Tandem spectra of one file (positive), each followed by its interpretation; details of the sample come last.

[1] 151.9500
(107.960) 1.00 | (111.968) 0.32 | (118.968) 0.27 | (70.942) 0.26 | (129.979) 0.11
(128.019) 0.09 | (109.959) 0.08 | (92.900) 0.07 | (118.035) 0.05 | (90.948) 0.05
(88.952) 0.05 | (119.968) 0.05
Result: Reads as inorganic or metal-containing ion. Estimated probability 0.80. Retention time: 12 s.

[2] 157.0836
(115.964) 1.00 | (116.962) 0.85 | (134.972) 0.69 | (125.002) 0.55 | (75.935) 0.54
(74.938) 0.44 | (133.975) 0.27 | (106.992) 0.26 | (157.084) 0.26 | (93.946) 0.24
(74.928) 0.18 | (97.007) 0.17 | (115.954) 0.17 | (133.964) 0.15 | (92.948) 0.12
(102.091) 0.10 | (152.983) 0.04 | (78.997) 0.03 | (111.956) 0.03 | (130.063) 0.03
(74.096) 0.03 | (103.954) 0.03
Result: Best ion formula, uncertain: C6H14NaO3+. This spectrum alone may not be enough to confirm it. Some main peaks are unassigned, so the spectrum may be mixed. Retention time: 14 s.

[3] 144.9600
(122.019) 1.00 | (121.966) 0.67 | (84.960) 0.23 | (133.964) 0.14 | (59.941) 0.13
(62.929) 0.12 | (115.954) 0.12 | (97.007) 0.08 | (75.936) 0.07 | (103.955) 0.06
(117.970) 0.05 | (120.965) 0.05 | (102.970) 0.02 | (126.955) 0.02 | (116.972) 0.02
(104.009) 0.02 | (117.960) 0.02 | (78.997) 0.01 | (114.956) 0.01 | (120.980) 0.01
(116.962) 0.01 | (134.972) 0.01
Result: Reads as inorganic or metal-containing ion. Estimated probability 0.80. Retention time: 14 s.

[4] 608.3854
(89.060) 1.00 (C4H9O2+) | (133.086) 0.60 (C6H13O3+) | (177.112) 0.18 (C8H17O4+) | (87.044) 0.15 (C4H7O2+) | (320.804) 0.05
(398.773) 0.05 | (428.378) 0.05 | (210.053) 0.04 | (450.541) 0.04 | (351.297) 0.04
(302.039) 0.04 | (73.066) 0.03
Result: Tentatively HO-PEG13-OH, OCCOCCOCCOCCOCCOCCOCCOCCOCCOCCOCCOCCOCCO (C26H54O14, [M+NH4]+). Class: Organooxygen compounds. Estimated probability 0.55. Retention time: 120 s.
Chance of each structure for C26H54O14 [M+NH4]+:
  HO-PEG13-OH, OCCOCCOCCOCCOCCOCCOCCOCCOCCOCCOCCOCCOCCO: 0.55
  not listed: 0.45

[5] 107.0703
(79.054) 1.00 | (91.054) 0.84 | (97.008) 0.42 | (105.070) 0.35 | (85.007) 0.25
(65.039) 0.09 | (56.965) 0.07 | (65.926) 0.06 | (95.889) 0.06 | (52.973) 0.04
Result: Best ion formula, uncertain: C4H11O3+. This spectrum alone may not be enough to confirm it. Some main peaks are unassigned, so the spectrum may be mixed. Retention time: 125 s.

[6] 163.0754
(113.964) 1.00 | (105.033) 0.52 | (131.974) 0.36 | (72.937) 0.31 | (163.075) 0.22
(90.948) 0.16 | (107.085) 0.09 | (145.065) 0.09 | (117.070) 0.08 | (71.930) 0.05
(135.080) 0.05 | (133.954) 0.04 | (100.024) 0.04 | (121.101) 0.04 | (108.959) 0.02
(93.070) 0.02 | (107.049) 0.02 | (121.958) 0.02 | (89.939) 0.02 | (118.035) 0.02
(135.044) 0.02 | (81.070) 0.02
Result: Composition C10H11O2+; not identified further. Some main peaks are unassigned, so the spectrum may be mixed. Retention time: 136 s.

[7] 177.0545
(149.023) 1.00 (C8H5O3+ loss of C2H4) | (98.984) 0.34 | (121.101) 0.18 | (107.086) 0.09 | (119.049) 0.07 (C8H7O+ loss of C2H2O2)
(153.937) 0.07 | (135.117) 0.06 | (95.086) 0.05 | (150.026) 0.05 | (119.085) 0.05
(83.086) 0.05 | (162.044) 0.04 | (136.997) 0.04 | (72.950) 0.04 | (52.007) 0.04
Result: Ion C10H9O3+, likely [M+H]+ of C10H8O3; structure open. This scan alone may not settle the call. Estimated probability 0.82. Retention time: 142 s.

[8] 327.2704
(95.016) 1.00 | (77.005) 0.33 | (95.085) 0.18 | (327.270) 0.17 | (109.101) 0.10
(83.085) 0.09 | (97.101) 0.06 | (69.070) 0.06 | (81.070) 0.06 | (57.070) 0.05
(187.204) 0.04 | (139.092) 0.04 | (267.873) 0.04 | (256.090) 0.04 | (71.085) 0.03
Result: No confident formula. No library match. Retention time: 146 s.

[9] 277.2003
(95.085) 1.00 (C7H11+) | (89.059) 0.86 (C4H9O2+) | (93.070) 0.85 (C7H9+) | (71.086) 0.82 (C5H11+) | (59.050) 0.75 (C3H7O+)
(81.070) 0.70 (C6H9+) | (100.998) 0.67 | (261.066) 0.67 | (57.070) 0.64 (C4H9+)
Result: Ion C14H29O5+, likely [M+H]+ of C14H28O5; structure open. This scan alone may not settle the call. Estimated probability 0.84. Retention time: 150 s.

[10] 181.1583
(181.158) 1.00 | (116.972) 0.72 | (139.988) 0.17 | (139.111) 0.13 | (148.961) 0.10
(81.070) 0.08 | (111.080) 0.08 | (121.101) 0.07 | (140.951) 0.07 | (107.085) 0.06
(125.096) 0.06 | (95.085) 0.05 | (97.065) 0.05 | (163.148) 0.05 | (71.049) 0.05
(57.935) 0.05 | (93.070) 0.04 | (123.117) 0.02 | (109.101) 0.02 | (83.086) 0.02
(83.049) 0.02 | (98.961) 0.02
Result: Composition C12H21O+; not identified further. Retention time: 151 s.

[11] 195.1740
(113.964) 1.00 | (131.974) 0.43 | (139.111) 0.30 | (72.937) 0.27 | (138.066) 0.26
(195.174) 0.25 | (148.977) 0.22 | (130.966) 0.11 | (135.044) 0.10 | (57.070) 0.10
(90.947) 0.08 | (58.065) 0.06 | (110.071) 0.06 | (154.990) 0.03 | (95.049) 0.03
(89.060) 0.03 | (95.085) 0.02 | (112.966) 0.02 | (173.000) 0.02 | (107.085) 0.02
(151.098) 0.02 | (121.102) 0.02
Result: Best ion formula, uncertain: C13H23O+. This spectrum alone may not be enough to confirm it. Some main peaks are unassigned, so the spectrum may be mixed. Retention time: 153 s.

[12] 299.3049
(57.070) 1.00 (C4H9+) | (199.073) 0.74 | (101.096) 0.50 (C6H13O+) | (282.278) 0.43 (C18H36NO+ loss of NH3) | (55.055) 0.39 (C4H7+)
(83.086) 0.27 (C6H11+) | (98.984) 0.21 | (143.010) 0.16 | (59.050) 0.07 (C3H7O+) | (125.000) 0.07
(258.242) 0.05 | (283.282) 0.03 | (200.076) 0.02 | (97.101) 0.02 | (95.085) 0.02
(299.305) 0.02 (C18H39N2O+ (precursor)) | (58.073) 0.02 | (281.156) 0.02 | (71.086) 0.01 | (248.824) 0.01
(86.066) 0.01 | (71.101) 0.01
Result: Best ion formula, uncertain: C18H39N2O+. Estimated probability 0.51. Retention time: 154 s.

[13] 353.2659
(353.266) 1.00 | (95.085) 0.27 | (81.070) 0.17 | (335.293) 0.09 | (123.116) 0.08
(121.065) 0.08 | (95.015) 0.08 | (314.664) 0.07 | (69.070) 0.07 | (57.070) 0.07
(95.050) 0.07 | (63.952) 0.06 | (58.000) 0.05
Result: No confident formula. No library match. Retention time: 158 s.

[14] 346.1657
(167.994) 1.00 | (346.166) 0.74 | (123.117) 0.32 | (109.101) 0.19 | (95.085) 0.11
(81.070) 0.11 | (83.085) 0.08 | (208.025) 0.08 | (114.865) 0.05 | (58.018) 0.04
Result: Ranked ion formulas (unconfirmed): C20H28NS2+ (score 0.10, explains 88%). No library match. Retention time: 183 s.

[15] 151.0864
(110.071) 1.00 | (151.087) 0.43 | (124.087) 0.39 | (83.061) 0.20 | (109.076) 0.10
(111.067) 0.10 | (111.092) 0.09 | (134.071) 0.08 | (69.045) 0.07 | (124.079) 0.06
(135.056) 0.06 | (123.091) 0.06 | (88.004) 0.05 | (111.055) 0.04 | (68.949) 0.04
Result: Ion C8H11N2O+, likely [M+H]+ of C8H10N2O; structure open. Retention time: 344 s.

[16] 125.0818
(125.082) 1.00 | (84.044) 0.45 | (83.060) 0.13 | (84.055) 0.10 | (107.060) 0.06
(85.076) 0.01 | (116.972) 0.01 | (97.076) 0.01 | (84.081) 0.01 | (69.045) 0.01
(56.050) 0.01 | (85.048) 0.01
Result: Best ion formula, uncertain: C5H9N4+. Retention time: 346 s.

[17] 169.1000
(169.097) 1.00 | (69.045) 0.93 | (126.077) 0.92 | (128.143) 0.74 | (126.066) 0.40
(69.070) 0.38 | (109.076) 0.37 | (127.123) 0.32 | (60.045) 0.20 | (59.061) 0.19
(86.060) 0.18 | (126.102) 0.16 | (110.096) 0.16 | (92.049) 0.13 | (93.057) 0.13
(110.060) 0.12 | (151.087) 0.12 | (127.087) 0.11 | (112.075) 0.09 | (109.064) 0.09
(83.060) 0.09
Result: No confident formula. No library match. Retention time: 347 s.

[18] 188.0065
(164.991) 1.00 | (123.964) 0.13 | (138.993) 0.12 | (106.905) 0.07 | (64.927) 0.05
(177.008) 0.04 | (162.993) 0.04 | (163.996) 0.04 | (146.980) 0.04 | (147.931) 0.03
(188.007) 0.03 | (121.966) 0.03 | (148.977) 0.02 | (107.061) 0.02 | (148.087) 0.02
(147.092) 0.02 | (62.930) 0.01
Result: Reads as inorganic or metal-containing ion. Estimated probability 0.80. Retention time: 350 s.

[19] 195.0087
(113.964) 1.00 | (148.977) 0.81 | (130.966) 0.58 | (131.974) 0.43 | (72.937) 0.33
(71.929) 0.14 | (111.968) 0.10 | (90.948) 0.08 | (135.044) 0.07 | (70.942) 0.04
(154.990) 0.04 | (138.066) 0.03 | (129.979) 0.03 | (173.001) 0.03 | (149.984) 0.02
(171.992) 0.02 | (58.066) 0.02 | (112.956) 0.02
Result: Reads as inorganic or metal-containing ion. Estimated probability 0.80. Retention time: 359 s.

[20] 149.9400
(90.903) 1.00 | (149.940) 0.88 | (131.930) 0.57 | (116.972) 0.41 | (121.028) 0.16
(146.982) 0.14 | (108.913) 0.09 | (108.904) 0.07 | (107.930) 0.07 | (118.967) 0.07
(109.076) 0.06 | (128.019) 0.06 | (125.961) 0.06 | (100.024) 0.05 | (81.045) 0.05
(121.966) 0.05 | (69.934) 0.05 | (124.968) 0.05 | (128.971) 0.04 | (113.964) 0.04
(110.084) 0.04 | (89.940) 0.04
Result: Reads as inorganic or metal-containing ion. Estimated probability 0.65. Retention time: 359 s.

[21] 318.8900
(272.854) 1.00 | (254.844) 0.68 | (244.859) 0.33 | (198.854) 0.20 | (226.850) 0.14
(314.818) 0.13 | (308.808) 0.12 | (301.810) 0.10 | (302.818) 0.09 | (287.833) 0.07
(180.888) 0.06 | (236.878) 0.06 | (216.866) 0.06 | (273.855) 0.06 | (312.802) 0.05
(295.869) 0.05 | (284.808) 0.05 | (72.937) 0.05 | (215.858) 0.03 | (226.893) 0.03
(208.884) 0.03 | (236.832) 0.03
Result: Reads as inorganic or metal-containing ion. Estimated probability 0.80. Retention time: 359 s.

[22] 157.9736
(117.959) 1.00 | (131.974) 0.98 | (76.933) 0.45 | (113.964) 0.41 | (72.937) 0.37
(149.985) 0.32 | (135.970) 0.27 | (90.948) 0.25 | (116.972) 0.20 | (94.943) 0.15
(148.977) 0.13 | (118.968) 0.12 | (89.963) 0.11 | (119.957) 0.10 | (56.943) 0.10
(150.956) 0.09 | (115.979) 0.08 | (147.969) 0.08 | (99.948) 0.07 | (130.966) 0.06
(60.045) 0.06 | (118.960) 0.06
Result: Reads as inorganic or metal-containing ion. This scan alone may not settle the call. Estimated probability 0.78. Retention time: 360 s.

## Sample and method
Instrument: Q Exactive
Run type: blank
Method: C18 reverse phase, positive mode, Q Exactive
Study: ONR Primary - Stool
Keywords: sleep, GNPS, ONR, Stool, Metabolomics
